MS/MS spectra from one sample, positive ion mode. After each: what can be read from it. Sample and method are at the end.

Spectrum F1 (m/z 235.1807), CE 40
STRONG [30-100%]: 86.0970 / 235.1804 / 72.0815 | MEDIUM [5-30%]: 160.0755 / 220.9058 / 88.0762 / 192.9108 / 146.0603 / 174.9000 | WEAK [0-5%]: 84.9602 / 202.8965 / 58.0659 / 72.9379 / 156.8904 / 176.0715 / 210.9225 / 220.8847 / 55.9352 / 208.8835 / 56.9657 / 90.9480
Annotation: Assigned ions: 88.0762 C4H10NO+, 86.0970 C5H12N+, 72.0815 C4H10N+, 58.0659 C3H8N+. C14H23N2O+; most likely C14H22N2O as [M+H]+. No structure assigned. Class: Benzene and substituted derivatives. Confidence 0.89. The spectrum may be mixed. Eluted at 4.6 min.

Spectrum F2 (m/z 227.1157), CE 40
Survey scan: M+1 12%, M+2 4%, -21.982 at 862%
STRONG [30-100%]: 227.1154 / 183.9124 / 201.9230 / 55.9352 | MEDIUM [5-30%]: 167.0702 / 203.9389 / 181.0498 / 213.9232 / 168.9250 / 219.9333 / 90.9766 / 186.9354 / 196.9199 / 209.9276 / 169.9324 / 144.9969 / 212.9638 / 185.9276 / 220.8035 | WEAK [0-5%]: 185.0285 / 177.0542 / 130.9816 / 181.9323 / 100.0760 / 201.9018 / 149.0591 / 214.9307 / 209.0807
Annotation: Composition C12H16N2NaO+; not identified further. Another ion of the same compound would help confirm this. Much of the strong signal is not assigned to this ion. Eluted at 4.6 min.

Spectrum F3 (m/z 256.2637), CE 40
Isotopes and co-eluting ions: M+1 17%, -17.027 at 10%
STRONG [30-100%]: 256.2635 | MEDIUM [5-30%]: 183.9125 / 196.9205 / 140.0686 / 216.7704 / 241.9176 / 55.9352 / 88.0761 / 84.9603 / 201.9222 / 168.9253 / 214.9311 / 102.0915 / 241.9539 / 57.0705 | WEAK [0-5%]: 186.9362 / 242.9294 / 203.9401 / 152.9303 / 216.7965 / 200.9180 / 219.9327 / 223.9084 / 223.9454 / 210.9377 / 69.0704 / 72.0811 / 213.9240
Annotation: Peaks explained: 102.0915 C5H12NO+, 88.0761 C4H10NO+, 72.0811 C4H10N+, 69.0704 C5H9+, 57.0705 C4H9+. C16H34NO+; most likely C16H33NO as [M+H]+. No structure assigned. Eluted at 4.6 min.

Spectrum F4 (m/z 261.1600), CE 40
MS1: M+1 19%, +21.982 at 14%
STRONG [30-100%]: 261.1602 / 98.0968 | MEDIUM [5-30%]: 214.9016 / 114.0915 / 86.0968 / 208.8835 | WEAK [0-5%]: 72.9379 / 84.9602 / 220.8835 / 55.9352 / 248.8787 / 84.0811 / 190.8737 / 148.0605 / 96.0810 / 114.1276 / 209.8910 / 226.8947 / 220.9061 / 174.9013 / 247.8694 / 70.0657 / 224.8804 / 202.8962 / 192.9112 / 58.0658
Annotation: Tentative composition C15H21N2O2+. A better scan would help confirm this. Confidence 0.81. Eluted at 4.6 min.

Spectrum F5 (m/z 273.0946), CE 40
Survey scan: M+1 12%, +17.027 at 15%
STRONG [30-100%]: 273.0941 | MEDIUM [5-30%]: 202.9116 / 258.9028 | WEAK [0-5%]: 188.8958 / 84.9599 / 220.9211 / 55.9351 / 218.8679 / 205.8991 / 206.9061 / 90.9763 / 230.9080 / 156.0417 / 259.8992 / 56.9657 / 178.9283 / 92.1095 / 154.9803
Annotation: Reads as inorganic or metal-containing ion. A better scan would help confirm this. Confidence 0.78. Eluted at 4.6 min.

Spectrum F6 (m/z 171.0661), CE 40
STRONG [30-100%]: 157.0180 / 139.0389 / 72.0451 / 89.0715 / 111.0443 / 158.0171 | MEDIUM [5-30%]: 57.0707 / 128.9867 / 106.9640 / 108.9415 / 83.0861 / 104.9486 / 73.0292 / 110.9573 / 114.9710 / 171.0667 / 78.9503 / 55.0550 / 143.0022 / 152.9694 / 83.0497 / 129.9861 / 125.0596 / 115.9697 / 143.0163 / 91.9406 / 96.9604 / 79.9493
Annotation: Neutral losses: C2H4O2 to 111.0443. Composition C8H11O4+; not identified further. A better scan would help confirm this. Much of the strong signal is not assigned to this ion. The spectrum may be mixed. Eluted at 4.6 min.

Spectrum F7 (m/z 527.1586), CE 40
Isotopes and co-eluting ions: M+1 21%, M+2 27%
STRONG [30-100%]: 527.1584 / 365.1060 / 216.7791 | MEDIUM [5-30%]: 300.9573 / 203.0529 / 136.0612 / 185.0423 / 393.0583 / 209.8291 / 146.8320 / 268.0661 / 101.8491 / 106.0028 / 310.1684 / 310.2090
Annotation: Neutral losses: C6H10O5 to 365.1060, C12H20O10 to 203.0529. Fragment formulas: 365.1060 C12H22NaO11+, 203.0529 C6H12NaO6+, 185.0423 C6H10NaO5+. C18H32NaO16+; most likely C18H32O16 as [M+Na]+. No structure assigned. Class: Organooxygen compounds. Confidence 0.77. Eluted at 4.6 min.
Chance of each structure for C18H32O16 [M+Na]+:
  0.19 Melezitose, OCC1OC(OC2C(O)C(CO)OC2(CO)OC2OC(CO)C(O)C(O)C2O)C(O)C(O)C1O
  0.81 none of these

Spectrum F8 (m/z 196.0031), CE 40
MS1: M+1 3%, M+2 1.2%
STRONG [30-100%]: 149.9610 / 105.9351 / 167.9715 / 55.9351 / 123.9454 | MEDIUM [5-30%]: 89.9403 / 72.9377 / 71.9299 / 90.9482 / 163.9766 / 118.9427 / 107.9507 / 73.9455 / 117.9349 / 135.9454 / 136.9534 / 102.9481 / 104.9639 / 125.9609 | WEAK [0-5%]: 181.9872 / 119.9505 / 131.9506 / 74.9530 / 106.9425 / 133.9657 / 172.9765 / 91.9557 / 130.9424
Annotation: Reads as inorganic or metal-containing ion. Confidence 0.80. Eluted at 4.6 min.

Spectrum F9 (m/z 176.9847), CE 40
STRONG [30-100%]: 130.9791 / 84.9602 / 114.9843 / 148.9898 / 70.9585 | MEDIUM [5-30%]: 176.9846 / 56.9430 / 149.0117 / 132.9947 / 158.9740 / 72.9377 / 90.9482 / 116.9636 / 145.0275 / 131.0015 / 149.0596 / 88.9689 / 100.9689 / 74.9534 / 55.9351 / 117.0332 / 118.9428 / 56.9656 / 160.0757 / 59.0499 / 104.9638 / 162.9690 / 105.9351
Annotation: Reads as inorganic or metal-containing ion. Confidence 0.80. The spectrum may be mixed. Eluted at 4.6 min.

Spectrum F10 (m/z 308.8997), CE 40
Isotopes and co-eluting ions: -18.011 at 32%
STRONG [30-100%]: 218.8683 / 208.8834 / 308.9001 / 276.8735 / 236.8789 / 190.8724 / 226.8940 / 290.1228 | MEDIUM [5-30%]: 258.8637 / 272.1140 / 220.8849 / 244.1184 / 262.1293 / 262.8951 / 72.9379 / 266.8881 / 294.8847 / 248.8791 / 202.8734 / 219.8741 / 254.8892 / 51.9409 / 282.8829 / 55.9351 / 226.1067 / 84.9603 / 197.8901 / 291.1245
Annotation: Reads as inorganic or metal-containing ion. Confidence 0.80. Eluted at 4.6 min.

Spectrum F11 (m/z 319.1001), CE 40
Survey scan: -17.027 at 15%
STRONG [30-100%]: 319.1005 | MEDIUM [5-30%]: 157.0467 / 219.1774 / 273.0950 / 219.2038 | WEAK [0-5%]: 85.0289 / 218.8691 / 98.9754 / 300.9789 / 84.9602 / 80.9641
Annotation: Neutral losses: CH2O2 to 273.0950, C6H10O5 to 157.0467. Main product ions: 273.0950 C10H18NaO7+, 157.0467 C5H10NaO4+, 85.0289 C4H5O2+. Tentative composition C11H20NaO9+. Eluted at 4.7 min.

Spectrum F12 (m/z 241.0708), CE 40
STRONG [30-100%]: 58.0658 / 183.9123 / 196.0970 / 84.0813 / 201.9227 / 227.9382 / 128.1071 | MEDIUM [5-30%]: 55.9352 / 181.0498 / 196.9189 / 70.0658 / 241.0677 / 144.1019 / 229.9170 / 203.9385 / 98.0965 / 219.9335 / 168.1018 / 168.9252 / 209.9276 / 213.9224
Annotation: Low-mass fragments fit 70.0658 C4H8N+, 58.0658 C3H8N+. The spectrum may be mixed. Eluted at 4.6 min.

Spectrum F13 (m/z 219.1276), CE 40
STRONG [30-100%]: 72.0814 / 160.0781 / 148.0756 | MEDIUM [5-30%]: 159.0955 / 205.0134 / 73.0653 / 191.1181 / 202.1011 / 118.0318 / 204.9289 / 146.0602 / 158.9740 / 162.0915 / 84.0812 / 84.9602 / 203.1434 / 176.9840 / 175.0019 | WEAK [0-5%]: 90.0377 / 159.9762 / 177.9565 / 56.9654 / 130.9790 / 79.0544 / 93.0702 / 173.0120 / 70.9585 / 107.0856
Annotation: C8H19N4OS+; most likely C8H18N4OS as [M+H]+. No structure assigned. Class: Carboxylic acids and derivatives. A better scan would help confirm this. Confidence 0.84. The spectrum may be mixed. Eluted at 4.7 min.

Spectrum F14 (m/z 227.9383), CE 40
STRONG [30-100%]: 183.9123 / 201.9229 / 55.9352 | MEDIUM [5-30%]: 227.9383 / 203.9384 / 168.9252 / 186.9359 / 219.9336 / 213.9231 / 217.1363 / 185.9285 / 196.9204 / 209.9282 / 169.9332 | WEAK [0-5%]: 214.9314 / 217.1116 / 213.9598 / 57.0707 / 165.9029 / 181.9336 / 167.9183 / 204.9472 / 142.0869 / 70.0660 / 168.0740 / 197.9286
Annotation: Reads as inorganic or metal-containing ion. Confidence 0.80. The spectrum may be mixed. Eluted at 4.6 min.

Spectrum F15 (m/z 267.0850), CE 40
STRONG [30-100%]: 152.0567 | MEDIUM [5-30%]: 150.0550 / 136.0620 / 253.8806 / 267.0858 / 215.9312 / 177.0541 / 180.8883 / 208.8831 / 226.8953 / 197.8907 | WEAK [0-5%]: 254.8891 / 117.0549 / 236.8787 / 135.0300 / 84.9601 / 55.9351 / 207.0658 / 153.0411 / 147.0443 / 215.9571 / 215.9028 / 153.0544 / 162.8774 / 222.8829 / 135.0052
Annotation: Composition C13H15O6+; not identified further. A better scan would help confirm this. Much of the strong signal is not assigned to this ion. The spectrum may be mixed. Eluted at 4.6 min.

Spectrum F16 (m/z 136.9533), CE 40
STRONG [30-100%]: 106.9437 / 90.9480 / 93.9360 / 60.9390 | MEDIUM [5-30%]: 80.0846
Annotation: Reads as inorganic or metal-containing ion. Confidence 0.80. The spectrum may be mixed. Eluted at 4.6 min.

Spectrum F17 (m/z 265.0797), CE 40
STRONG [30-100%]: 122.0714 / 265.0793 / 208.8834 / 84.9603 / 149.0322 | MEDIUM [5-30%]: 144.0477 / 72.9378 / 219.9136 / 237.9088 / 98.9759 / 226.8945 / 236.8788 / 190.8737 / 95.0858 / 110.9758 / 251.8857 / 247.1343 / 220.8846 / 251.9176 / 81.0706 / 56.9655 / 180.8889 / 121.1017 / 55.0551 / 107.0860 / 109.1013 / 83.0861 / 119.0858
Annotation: Composition C10H14N2NaO5+; not identified further. A better scan would help confirm this. The spectrum may be mixed. Eluted at 4.6 min.

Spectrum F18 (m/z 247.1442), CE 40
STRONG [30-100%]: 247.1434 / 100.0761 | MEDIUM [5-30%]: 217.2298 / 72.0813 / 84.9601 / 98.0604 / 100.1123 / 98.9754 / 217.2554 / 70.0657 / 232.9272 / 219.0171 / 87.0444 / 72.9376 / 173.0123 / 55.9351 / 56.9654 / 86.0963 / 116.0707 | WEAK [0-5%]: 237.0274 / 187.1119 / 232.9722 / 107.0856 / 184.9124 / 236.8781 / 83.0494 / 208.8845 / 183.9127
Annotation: Tentative composition C14H19N2O2+. A better scan would help confirm this. Confidence 0.81. The spectrum may be mixed. Eluted at 4.7 min.

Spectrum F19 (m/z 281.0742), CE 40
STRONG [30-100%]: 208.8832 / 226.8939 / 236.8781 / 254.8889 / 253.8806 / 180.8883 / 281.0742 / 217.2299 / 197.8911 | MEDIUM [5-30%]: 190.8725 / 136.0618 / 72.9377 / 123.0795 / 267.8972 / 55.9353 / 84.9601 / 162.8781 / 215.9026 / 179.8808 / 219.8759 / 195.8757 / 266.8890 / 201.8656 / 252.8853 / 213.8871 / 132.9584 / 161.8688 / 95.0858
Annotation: Reads as inorganic or metal-containing ion. Confidence 0.80. The spectrum may be mixed. Eluted at 4.7 min.

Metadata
Organism: Triticum aestivum
Acquired on: Thermo Q Exactive HF-X Orbitrap
Strain: Zhengmai 7698
Method: positive polarity, C18
Extract: 80% methanol
Material: grain
Run details: sample source: wheat grains; cultivar: ZM7698
Data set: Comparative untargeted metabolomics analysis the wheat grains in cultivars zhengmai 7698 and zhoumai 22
